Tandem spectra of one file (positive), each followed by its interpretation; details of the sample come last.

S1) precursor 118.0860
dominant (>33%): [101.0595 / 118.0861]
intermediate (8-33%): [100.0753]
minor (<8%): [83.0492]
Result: The ion is C5H12NO2+. This scan alone may not settle the call. tR 0.3 min.
Annotated peaks: 83.0492 C5H7O+ loss of H2O + NH3; 100.0753 C5H10NO+ loss of H2O; 101.0595 C5H9O2+ loss of NH3; 118.0861 precursor

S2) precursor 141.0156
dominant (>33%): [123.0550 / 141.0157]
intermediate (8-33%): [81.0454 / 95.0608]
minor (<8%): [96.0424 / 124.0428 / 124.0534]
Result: Formula: undetermined. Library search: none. tR 0.3 min.

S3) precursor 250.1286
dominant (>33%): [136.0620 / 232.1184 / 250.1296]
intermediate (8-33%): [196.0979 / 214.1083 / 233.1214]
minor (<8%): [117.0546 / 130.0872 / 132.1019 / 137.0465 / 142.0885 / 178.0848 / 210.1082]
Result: Likely formula C10H19NO6 ([M+H]+, ion C10H20NO6+). tR 0.3 min.

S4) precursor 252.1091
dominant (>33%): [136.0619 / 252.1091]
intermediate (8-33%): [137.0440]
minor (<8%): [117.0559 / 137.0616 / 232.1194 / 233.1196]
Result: [M+H]+ of C10H13N5O3; best candidate, uncertain: Deoxyadenosine, Nc1ncnc2c1ncn2C1CC(O)C(CO)O1. tR 0.4 min.
Chance of each structure for C10H13N5O3 [M+H]+: Deoxyadenosine, Nc1ncnc2c1ncn2C1CC(O)C(CO)O1 (0.54); 5'-deoxyadenosine, CC1OC(n2cnc3c(N)ncnc32)C(O)C1O (0.05); none of these (0.41)
Annotated peaks: 117.0559 C5H9O3+; 136.0619 C5H6N5+; 252.1091 precursor

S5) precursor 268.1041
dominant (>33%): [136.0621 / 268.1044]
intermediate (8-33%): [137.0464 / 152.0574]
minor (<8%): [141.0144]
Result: Likely Adenosine, Nc1ncnc2c1ncn2C1OC(CO)C(O)C1O (C10H13N5O4, [M+H]+). Class: Purine nucleosides. tR 0.4 min.
Chance of each structure for C10H13N5O4 [M+H]+: Adenosine, Nc1ncnc2c1ncn2C1OC(CO)C(O)C1O (0.90); none of these (0.10)
Annotated peaks: 136.0621 C5H6N5+ protonated adenine; 137.0464 C5H5N4O+; 152.0574 C5H6N5O+; 268.1044 precursor

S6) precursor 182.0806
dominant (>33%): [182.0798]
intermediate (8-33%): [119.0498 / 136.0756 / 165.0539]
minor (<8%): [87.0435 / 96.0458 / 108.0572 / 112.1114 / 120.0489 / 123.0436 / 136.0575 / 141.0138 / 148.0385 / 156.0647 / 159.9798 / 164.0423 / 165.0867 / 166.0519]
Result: Likely formula C9H11NO3 ([M+H]+, ion C9H12NO3+). tR 0.4 min.
Chance of each structure for C9H11NO3 [M+H]+: Tyrosine, NC(Cc1ccc(O)cc1)C(=O)O (0.25); o-Tyrosine, NC(Cc1ccccc1O)C(=O)O (0.03); none of these (0.72)
Annotated peaks: 87.0435 C4H7O2+ loss of C5H5NO; 108.0572 C7H8O+•; 119.0498 C8H7O+ loss of CH5NO2; 123.0436 C7H7O2+ loss of C2H5NO; 136.0756 C8H10NO+ loss of CH2O2; 148.0385 C8H6NO2+ loss of CH6O; 156.0647 C7H10NO3+ loss of C2H2; 165.0539 C9H9O3+ loss of NH3; 182.0798 precursor

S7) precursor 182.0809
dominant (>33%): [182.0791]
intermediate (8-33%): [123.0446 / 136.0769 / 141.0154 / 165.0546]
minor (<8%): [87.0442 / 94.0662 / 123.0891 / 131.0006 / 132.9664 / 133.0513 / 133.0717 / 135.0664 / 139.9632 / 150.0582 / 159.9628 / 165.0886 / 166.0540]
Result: Losses from the precursor: NH3 to 165.0546. Candidate ion formulas, none certain: C9H12NO3+ 0.92. Top candidate: [M+H]+ of C9H11NO3. Under C9H12NO3+: main product ions: 165.0546 C9H9O3+, 136.0769 C8H10NO+, 123.0446 C7H7O2+, 94.0662 C6H8N+, 87.0442 C4H7O2+. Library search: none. tR 0.4 min.

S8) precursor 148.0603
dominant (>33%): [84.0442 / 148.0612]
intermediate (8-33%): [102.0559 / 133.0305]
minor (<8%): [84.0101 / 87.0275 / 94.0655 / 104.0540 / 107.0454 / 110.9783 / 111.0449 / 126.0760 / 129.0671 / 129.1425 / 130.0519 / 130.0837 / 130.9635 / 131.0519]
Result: Likely formula C5H9NO4 ([M+H]+, ion C5H10NO4+). tR 0.4 min.

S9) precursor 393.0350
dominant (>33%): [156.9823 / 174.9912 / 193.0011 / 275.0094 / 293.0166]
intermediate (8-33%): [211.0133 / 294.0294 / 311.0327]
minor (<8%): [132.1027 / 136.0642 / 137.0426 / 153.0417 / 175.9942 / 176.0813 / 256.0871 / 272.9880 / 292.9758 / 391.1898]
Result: Reads as metal adduct ion. tR 0.4 min.

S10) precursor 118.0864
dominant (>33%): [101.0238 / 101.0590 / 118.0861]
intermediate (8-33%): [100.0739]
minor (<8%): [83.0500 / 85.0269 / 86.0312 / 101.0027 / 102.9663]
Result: Best ion formula, uncertain: C5H12NO2+. This scan alone may not settle the call. tR 0.4 min.

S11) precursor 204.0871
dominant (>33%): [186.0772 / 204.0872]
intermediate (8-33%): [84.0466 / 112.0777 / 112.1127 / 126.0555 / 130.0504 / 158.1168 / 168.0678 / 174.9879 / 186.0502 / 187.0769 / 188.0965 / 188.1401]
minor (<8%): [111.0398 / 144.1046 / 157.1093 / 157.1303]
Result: Likely formula C8H13NO5 ([M+H]+, ion C8H14NO5+). tR 0.5 min.
Annotated peaks: 126.0555 C6H8NO2+ loss of C2H6O3; 130.0504 C5H8NO3+ loss of C3H6O2; 186.0772 C8H12NO4+ loss of H2O; 204.0872 precursor

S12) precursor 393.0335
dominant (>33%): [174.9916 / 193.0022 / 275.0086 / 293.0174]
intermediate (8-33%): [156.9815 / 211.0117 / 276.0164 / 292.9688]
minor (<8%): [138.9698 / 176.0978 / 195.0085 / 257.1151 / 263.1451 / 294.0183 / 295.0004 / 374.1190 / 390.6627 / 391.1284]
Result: Reads as metal adduct ion. tR 0.5 min.

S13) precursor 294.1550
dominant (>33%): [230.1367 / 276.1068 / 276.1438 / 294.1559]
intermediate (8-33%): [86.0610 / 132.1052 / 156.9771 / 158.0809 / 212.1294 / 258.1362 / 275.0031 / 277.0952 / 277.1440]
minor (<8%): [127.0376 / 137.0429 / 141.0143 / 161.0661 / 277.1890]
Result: Likely formula C12H23NO7 ([M+H]+, ion C12H24NO7+). tR 0.5 min.

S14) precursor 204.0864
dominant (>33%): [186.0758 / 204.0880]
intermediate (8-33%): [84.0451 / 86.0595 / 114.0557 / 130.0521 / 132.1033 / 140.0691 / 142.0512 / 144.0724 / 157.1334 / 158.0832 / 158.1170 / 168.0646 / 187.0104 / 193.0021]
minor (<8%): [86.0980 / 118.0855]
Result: The ion is C8H14NO5+. tR 0.5 min.

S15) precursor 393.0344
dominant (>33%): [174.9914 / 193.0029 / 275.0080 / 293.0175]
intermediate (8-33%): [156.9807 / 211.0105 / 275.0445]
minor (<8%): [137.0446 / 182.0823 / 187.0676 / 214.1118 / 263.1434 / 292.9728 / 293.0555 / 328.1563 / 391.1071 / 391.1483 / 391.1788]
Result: Reads as metal adduct ion. tR 0.5 min.

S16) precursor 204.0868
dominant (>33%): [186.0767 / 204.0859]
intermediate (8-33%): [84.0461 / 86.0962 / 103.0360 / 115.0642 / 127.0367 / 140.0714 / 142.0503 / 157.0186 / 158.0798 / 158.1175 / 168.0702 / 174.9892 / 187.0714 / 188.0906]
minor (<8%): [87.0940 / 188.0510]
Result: Likely formula C8H13NO5 ([M+H]+, ion C8H14NO5+). tR 0.5 min.
Annotated peaks: 86.0962 C5H12N+; 140.0714 C7H10NO2+ loss of CH2O2 + H2O; 142.0503 C6H8NO3+ loss of C2H6O2; 186.0767 C8H12NO4+ loss of H2O; 204.0859 precursor

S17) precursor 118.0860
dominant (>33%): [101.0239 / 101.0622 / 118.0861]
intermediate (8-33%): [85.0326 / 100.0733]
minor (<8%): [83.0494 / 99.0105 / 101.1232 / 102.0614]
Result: Best ion formula, uncertain: C5H12NO2+. This scan alone may not settle the call. tR 0.5 min.

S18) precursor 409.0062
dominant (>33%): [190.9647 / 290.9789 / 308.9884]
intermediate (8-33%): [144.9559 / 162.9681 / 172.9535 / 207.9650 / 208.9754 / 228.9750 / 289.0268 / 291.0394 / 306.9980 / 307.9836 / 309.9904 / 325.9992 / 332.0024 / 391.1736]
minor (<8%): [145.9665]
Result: Reads as inorganic or metal-containing ion. tR 0.5 min.

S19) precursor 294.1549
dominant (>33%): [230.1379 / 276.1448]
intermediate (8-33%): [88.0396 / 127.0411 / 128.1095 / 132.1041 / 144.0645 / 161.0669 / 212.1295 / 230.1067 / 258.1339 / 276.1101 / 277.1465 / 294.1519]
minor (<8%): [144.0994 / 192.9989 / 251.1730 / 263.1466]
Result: Likely formula C12H23NO7 ([M+H]+, ion C12H24NO7+). tR 0.5 min.
Annotated peaks: 88.0396 C3H6NO2+; 127.0411 C9H5N+•; 144.0645 C6H10NO3+; 212.1295 C11H18NO3+ loss of CH6O4; 230.1379 C11H20NO4+ loss of CH2O2 + H2O; 258.1339 C12H20NO5+ loss of 2 H2O; 276.1448 C12H22NO6+ loss of H2O; 294.1519 precursor

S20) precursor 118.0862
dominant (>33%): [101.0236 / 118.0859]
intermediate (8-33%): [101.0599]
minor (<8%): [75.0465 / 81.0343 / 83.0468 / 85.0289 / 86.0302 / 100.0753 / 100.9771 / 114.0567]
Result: Best ion formula, uncertain: C5H12NO2+. This scan alone may not settle the call. tR 0.5 min.

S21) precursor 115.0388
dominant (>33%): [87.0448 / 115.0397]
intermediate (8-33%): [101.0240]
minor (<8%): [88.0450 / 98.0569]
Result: Likely formula C5H6O3 ([M+H]+, ion C5H7O3+). tR 0.5 min.
Annotated peaks: 87.0448 C4H7O2+ loss of CO; 101.0240 C4H5O3+ loss of CH2; 115.0397 precursor

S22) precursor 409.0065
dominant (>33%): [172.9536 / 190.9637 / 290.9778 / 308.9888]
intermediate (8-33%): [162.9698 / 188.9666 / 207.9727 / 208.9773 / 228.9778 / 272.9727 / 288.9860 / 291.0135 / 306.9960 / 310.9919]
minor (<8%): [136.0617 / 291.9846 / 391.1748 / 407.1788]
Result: Reads as inorganic or metal-containing ion. tR 0.5 min.

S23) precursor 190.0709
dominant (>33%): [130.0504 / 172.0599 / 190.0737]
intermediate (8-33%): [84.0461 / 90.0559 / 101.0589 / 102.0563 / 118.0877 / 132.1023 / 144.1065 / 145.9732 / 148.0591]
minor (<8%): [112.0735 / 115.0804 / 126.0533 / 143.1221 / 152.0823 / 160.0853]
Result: Losses from the precursor: H2O to 172.0599, C2H2O to 148.0591, C2H4O2 to 130.0504. Low-mass fragments fit 130.0504 C5H8NO3+, 90.0559 C3H8NO2+. Formula: undetermined. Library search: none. tR 0.5 min.

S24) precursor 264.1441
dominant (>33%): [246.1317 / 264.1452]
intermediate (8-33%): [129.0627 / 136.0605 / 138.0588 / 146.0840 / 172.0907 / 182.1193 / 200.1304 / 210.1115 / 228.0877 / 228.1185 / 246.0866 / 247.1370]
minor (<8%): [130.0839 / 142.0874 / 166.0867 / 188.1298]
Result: Best ion formula, uncertain: C11H22NO6+. tR 0.5 min.
Annotated peaks: 136.0605 C4H10NO4+; 142.0874 C7H12NO2+; 166.0867 C9H12NO2+ loss of C2H10O4; 210.1115 C11H16NO3+ loss of 3 H2O; 246.1317 C11H20NO5+ loss of H2O; 264.1452 precursor

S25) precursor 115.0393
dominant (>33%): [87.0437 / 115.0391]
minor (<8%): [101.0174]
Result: Likely formula C5H6O3 ([M+H]+, ion C5H7O3+). This scan alone may not settle the call. tR 0.6 min.
Annotated peaks: 87.0437 C4H7O2+ loss of CO; 115.0391 precursor

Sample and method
Organism or sample type: Mus musculus
MS platform: maXis
Preparation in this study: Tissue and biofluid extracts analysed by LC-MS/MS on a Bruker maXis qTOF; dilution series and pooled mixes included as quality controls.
Treatment: poly I:C, Streptococcus
Material: cecum
Study: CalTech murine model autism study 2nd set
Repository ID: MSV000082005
